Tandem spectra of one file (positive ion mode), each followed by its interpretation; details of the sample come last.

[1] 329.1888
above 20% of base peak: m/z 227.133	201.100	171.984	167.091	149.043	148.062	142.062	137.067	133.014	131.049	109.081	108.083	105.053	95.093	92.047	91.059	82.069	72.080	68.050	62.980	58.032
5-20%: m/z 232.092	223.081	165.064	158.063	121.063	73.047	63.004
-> By mass alone: 105.053 C4H9O3+, 72.080 C4H10N+, 68.050 C4H6N+. RT = 1.4 min

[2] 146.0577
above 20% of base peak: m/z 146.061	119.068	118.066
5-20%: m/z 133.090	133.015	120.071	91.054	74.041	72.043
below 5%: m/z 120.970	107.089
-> By mass alone: 91.054 C7H7+, 72.043 C3H6NO+. Commonly read as 91.054 (benzyl or tropylium), though other structures fit. RT = 1.5 min

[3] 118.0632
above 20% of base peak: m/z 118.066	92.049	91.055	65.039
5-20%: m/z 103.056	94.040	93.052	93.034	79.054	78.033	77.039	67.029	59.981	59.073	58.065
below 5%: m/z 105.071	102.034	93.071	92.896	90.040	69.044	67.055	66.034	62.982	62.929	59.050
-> By mass alone: 92.049 C6H6N+, 65.039 C5H5+. RT = 1.5 min

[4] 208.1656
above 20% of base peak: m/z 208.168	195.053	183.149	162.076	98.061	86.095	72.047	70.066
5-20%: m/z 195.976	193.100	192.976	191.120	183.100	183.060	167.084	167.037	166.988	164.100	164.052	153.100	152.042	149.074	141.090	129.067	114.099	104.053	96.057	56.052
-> By mass alone: 86.095 C5H12N+. Commonly read as 86.095 (leucine or isoleucine immonium), though other structures fit. RT = 1.5 min

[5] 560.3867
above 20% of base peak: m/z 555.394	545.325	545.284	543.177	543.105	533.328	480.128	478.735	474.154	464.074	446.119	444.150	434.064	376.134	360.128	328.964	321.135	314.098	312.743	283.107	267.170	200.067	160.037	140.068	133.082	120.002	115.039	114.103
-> Ion formula probably C33H54NO6+. A better scan would help confirm this. RT = 1.5 min

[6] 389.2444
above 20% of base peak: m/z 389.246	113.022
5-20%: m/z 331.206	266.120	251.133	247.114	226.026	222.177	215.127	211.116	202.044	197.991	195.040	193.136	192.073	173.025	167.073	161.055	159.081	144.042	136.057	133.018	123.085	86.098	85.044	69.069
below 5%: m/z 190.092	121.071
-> By mass alone: 86.098 C5H12N+, 69.069 C5H9+. Commonly read as 86.098 (leucine or isoleucine immonium), though other structures fit. RT = 1.6 min

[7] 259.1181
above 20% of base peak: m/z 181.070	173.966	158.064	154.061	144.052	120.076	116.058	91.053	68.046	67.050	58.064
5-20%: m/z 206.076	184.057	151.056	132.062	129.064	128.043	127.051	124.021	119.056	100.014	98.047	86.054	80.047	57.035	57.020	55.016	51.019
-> Losses from the precursor: C6H6 to 181.070. By mass alone: 58.064 C3H8N+, 57.035 C3H5O+. RT = 1.6 min

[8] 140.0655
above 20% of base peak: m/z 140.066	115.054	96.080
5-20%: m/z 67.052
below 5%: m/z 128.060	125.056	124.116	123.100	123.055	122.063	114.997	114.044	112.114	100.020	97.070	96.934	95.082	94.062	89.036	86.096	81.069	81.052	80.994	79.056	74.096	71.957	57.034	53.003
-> Unassigned. RT = 1.6 min

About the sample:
Organism or sample type: Antarctic bacteria
Mass spectrometer: Agilent QTOF
Medium: M1
Treatment: sodium nitroprusside (SNP)
Project: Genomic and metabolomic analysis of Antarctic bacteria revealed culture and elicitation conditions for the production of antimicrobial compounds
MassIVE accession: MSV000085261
